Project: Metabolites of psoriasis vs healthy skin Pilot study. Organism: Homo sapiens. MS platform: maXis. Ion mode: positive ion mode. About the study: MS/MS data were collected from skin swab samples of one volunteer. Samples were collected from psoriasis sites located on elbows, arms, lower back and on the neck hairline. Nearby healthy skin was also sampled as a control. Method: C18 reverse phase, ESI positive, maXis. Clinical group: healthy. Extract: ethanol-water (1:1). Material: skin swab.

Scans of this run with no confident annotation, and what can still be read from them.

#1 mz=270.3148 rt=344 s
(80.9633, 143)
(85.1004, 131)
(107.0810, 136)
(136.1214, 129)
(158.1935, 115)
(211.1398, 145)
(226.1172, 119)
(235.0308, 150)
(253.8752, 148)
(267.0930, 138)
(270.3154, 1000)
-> Tentative composition C18H40N+. This scan alone may not settle the call. Some main peaks are unassigned, so the spectrum may be mixed.

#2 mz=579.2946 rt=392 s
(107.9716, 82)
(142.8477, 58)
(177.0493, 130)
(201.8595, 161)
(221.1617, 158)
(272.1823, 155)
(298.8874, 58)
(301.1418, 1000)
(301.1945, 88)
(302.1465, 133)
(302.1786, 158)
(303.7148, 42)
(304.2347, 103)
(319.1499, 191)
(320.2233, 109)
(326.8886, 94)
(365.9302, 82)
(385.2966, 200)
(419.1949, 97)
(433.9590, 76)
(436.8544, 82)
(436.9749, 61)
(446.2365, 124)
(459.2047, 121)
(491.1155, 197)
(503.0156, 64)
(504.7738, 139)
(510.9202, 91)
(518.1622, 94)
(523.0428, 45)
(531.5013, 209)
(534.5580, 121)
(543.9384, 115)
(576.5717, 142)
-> The ion is C32H44NaO8+. This ion alone may not settle the call. Some main peaks are unassigned, so the spectrum may be mixed.

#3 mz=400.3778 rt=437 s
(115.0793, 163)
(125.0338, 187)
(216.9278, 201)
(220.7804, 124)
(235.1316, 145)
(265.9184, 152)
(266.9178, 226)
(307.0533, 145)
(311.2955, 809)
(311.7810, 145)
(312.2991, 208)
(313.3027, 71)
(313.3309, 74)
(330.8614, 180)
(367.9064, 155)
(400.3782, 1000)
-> Tentative composition C24H50NO3+. This scan alone may not settle the call.
